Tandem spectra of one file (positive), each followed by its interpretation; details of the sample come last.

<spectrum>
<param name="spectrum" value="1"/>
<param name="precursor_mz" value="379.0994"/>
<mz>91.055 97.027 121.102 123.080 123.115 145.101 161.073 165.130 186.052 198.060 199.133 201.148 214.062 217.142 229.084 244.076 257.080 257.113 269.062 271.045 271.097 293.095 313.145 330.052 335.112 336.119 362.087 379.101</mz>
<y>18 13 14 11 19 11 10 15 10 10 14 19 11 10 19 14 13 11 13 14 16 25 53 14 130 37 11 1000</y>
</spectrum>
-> Tentative composition C16H20NaO9+. This scan alone may not settle the call. Observed at 2.1 min.

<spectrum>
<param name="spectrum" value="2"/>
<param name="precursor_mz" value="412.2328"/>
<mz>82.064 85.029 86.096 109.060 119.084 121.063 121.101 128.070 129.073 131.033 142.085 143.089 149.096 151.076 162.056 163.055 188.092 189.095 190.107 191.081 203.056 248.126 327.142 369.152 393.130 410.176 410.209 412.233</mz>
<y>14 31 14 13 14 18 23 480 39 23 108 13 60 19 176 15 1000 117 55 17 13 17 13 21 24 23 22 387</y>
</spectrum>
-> By mass alone: 149.096 C10H13O+, 128.070 C6H10NO2+. Observed at 2.1 min.

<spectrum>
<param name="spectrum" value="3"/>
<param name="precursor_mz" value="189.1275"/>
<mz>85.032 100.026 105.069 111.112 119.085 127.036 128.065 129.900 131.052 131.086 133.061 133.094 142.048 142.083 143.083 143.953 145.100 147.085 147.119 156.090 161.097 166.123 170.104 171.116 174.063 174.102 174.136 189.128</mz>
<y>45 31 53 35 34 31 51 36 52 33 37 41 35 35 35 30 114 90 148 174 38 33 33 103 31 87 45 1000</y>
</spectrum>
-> Tentative composition C13H17O+. Observed at 2.1 min.

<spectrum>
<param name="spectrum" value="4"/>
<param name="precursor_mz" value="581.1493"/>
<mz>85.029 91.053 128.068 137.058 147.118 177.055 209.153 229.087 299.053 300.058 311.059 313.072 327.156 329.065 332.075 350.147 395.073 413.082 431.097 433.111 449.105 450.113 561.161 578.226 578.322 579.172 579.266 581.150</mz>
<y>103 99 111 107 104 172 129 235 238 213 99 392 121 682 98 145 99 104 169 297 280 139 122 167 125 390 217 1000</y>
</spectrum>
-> Ion formula C26H29O15+; adduct and structure open. Observed at 2.1 min.

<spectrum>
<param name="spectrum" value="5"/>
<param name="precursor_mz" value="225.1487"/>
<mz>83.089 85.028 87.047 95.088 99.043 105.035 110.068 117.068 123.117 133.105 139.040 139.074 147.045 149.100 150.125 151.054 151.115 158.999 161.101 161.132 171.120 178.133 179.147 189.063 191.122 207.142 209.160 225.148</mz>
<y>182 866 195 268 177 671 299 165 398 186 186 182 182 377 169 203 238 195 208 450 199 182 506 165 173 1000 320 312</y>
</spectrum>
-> Ion formula C13H21O3+; adduct and structure open. Much of the strong signal is not assigned to this ion. Observed at 2.1 min.

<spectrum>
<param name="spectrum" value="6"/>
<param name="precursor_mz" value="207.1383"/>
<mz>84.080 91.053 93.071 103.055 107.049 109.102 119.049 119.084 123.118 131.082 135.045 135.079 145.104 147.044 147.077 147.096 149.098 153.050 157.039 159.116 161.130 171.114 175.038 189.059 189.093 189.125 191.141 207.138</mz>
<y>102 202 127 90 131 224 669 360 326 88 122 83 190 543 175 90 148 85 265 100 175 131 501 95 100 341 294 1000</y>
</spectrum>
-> By mass alone: 107.049 C7H7O+. Observed at 2.2 min.

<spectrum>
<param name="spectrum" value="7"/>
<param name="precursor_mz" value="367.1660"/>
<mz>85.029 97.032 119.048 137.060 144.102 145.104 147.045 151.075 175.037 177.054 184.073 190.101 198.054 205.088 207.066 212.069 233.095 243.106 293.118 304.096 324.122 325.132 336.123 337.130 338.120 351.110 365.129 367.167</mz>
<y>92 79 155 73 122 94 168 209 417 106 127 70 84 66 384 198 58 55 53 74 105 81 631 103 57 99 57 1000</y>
<annotation>"" "" "C8H7O+" "C8H9O2+" "C7H14NO2+" "" "" "C9H11O2+" "" "C10H9O3+" "C9H12O4+•" "" "" "C15H11N+•" "" "" "" "" "" "C19H14NO3+ (loss of C2H9NO)" "C19H18NO4+ (loss of C2H5N)" "C19H19NO4+•" "C20H18NO4+ (loss of CH5N)" "C20H19NO4+•" "" "" "" "C21H23N2O4+ precursor"</annotation>
</spectrum>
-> Ion C21H23N2O4+, likely [M+H]+ of C21H22N2O4; structure open. This scan alone may not settle the call. Estimated probability 0.76. Observed at 2.2 min.
Possible structures for C21H22N2O4 [M+H]+ (probability): 0.31 COc1cc(C=CC(=O)NCCc2c[nH]c3ccccc23)cc(OC)c1O | 0.03 COc1cc2c(cc1C(=O)NCCc1c[nH]c3ccccc13)OCCCO2 | 0.66 other

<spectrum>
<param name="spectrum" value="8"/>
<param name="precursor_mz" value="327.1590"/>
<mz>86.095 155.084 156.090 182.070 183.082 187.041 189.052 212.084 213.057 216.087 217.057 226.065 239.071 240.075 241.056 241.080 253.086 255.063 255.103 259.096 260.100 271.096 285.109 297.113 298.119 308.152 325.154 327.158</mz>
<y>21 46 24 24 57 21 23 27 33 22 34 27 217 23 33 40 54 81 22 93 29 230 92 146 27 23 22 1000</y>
<annotation>"" "" "" "" "" "" "" "C14H12O2+•" "" "" "" "" "C15H11O3+ (loss of C5H12O)" "" "" "" "C16H13O3+ (loss of C4H10O)" "" "" "C15H15O4+ (loss of C5H8)" "" "C16H15O4+ (loss of C4H8)" "" "C18H17O4+ (loss of C2H6)" "" "" "" ""</annotation>
</spectrum>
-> Ion C20H23O4+, likely [M+H]+ of C20H22O4; structure open. This scan alone may not settle the call. Estimated probability 0.86. Observed at 2.2 min.
Possible structures for C20H22O4 [M+H]+ (probability): 0.42 Dentatin, C=CC(C)(C)c1c2c(c(OC)c3ccc(=O)oc13)C=CC(C)(C)O2 | 0.07 C=CC(C)(C)c1c(OC)c2c(c3ccc(=O)oc13)OC(C)(C)C=C2 | 0.05 Dehydrodieugenol, C=CCc1cc(OC)c(O)c(-c2cc(CC=C)cc(OC)c2O)c1 | 0.46 other

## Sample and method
Organism: Citrus sinensis
MS platform: maXis 4G
Preparation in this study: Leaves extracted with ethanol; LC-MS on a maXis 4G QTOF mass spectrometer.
Method: maXis 4G LC-MS
Material: leaf
Extract: ethanol
Title: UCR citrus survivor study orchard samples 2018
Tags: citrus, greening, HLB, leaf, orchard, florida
